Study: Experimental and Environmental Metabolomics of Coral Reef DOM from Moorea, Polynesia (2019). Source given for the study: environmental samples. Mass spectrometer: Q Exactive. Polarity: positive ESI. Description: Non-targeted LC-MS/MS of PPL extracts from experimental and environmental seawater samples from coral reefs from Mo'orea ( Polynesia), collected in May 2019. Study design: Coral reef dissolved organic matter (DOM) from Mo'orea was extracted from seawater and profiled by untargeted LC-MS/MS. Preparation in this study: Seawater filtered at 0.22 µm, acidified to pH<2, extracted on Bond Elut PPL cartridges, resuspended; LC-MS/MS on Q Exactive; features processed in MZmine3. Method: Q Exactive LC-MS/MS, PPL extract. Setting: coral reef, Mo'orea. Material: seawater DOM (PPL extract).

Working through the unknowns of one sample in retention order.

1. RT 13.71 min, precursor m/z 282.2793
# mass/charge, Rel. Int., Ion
79.0542, 54, C6H7+
81.0701, 365, C6H9+
83.0857, 520, C6H11+
85.1012, 85, C6H13+
86.0602, 84, C4H8NO+
93.0701, 160, C7H9+
95.0856, 366, C7H11+
97.0649, 176, C6H9O+
97.1013, 497, C7H13+
100.0757, 198, C5H10NO+
107.0856, 209, C8H11+
109.1013, 264, C8H13+
111.0806, 160, C7H11O+
111.1168, 214, C8H15+
114.0914, 203, C6H12NO+
121.1011, 282, C9H13+
123.1168, 111, C9H15+
125.0959, 113, C8H13O+
125.1325, 61, C9H17+
128.1070, 110, C7H14NO+
135.1169, 355, C10H15+
137.1323, 68, C10H17+
139.1118, 102, C9H15O+
142.1228, 61, C8H16NO+
149.1328, 260, C11H17+
153.1272, 56, C10H17O+
163.1481, 158, 
170.1541, 47, C10H20NO+
177.1639, 68, 
191.1792, 53, 
219.1376, 54, 
247.1316, 117, 
247.2422, 421, C18H31+
265.1435, 105, 
265.2524, 328, C18H33O+
282.2792, 999, C18H36NO+ precursor
Assignment: Tentatively the lipid FA 18:1 amide (C18H35NO, [M+H]+).

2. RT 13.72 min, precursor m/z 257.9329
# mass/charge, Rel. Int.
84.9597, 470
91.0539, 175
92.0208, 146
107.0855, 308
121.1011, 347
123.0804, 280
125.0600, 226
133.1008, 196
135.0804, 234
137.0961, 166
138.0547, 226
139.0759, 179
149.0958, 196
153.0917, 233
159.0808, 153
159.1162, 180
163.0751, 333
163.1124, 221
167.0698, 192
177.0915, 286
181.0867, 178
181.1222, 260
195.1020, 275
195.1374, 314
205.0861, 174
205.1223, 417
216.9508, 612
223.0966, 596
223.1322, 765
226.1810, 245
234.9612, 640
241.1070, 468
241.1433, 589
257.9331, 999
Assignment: Unknown.

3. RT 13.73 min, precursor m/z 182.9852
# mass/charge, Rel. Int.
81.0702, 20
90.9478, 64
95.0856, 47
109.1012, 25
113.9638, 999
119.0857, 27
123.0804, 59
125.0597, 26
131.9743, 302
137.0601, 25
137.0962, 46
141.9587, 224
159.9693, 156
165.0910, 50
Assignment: Reads as iron adduct ion (FeC5H7N2O2+). A better scan would help confirm this.
